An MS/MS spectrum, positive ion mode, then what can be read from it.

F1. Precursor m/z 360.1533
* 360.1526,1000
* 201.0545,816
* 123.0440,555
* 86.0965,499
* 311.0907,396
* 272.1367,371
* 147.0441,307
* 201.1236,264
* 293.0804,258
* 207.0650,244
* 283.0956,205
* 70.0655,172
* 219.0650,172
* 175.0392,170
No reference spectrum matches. No confident formula. Low-mass fragments fit 86.0965 C5H12N+, 70.0655 C4H8N+. RT = 2.2 min

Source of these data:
Organism: Mus musculus
MS platform: Q Exactive
Study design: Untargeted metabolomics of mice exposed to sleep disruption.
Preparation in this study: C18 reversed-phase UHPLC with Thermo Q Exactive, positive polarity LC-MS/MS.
Treatment: sleep disruption (group not specified)
Strain: C57BL/6N
Method: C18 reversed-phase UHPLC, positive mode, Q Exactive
Data set: ONR MouseStudy
